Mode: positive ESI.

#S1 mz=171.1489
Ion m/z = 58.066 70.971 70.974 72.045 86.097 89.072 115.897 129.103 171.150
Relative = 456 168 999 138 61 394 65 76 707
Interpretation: Likely formula C9H18N2O ([M+H]+, ion C9H19N2O+). Retention 505 s.

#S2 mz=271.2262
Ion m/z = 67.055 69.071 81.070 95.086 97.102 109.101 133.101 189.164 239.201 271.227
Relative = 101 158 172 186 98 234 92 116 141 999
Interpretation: Likely formula C16H30O3 ([M+H]+, ion C16H31O3+). Estimated probability 0.70. Retention 508 s.
Annotated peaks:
m/z 271.227 precursor
m/z 239.201 C15H27O2+
m/z 189.164 C14H21+
m/z 133.101 C10H13+
m/z 109.101 C8H13+
m/z 97.102 C7H13+
m/z 95.086 C7H11+
m/z 81.070 C6H9+
m/z 69.071 C5H9+
m/z 67.055 C5H7+

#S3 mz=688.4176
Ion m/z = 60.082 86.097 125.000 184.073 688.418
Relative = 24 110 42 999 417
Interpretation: Likely formula C35H62NO10P ([M+H]+, ion C35H63NO10P+). Estimated probability 0.86. Retention 508 s.
Annotated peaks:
m/z 688.418 precursor
m/z 86.097 C5H12N+

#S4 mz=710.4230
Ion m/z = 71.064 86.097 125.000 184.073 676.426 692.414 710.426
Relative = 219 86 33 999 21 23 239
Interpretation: [M+H]+ of C34H64NO12P; a weak lead is CCCCCOC(=O)CCCCCCC(=O)OCC(COP(=O)([O-])OCC[N+](C)(C)C)OC(=O)CCCCCCC(=O)OCCCCC or something close to it. Class: Glycerophospholipids. Estimated probability 0.52. Retention 508 s.
Candidates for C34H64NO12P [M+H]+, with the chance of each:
CCCCCOC(=O)CCCCCCC(=O)OCC(COP(=O)([O-])OCC[N+](C)(C)C)OC(=O)CCCCCCC(=O)OCCCCC: 0.13
CCCCCCCCOC(=O)CCCCCCCC(=O)OCC(COP(=O)([O-])OCC[N+](C)(C)C)OC(=O)CCCCCCCC(=O)O (in silico): 0.03
not listed: 0.84
Annotated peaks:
m/z 710.426 precursor
m/z 86.097 C5H12N+

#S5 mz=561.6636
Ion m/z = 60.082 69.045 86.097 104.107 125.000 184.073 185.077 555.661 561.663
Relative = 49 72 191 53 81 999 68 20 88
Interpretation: Low-mass fragments fit 104.107 C5H14NO+, 86.097 C5H12N+, 69.045 C3H5N2+. Retention 511 s.

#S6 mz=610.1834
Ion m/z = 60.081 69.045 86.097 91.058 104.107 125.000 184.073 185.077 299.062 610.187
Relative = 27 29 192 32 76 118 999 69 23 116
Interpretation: Likely siloxane background ion. A better scan would help confirm this. Estimated probability 0.93. Retention 511 s.

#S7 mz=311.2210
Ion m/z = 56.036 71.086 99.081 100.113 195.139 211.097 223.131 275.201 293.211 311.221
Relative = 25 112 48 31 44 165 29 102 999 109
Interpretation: Ion formula C18H31O4+; adduct and structure open. Retention 512 s.

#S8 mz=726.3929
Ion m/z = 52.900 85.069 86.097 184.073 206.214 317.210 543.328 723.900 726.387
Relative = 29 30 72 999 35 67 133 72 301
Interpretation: Low-mass fragments fit 86.097 C5H12N+. Tentative formulas, best first: C37H57N3NaO10+ 0.18. Retention 513 s.

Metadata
Acquired on: Q Exactive
Preparation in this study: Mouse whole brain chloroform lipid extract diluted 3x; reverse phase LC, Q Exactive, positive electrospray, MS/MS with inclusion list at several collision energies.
Run type: standard
Method: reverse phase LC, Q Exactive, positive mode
Material: lipid standard mix
Title: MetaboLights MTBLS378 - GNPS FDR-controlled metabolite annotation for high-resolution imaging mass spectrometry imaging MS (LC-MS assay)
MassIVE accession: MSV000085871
